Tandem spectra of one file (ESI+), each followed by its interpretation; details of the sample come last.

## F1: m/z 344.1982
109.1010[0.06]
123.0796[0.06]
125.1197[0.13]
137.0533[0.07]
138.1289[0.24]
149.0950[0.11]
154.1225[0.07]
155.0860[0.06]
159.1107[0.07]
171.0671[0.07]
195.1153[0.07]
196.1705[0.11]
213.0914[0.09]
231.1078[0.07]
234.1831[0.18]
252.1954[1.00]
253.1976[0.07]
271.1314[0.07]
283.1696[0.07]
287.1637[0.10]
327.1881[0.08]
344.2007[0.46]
By mass alone: 155.0860 C12H11+, 109.1010 C8H13+. No formula scored well. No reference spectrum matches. Elutes at 2.9 min.

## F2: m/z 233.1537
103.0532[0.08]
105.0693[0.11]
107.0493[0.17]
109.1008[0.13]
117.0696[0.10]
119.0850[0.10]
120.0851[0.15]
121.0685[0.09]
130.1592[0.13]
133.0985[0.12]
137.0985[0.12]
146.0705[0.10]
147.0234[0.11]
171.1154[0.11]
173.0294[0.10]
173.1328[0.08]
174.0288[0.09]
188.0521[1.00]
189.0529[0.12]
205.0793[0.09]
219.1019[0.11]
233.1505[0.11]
Ion formula probably C15H21O2+. Some main peaks are unassigned, so the spectrum may be mixed. Elutes at 2.9 min.

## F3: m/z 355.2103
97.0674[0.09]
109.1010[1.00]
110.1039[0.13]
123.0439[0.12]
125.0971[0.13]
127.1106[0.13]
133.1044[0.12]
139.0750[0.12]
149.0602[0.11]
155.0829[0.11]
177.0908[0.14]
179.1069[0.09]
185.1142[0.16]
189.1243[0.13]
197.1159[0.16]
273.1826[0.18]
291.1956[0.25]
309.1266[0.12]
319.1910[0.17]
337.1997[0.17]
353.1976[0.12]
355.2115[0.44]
Precursor loses H2O to 337.1997. By mass alone: 109.1010 C8H13+. No formula scored well. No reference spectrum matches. Elutes at 2.7 min.

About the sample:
Sample origin: Cyanobacteria
Mass spectrometer: maXis
Project: Cyanobacteria Plate 32 33 34
Repository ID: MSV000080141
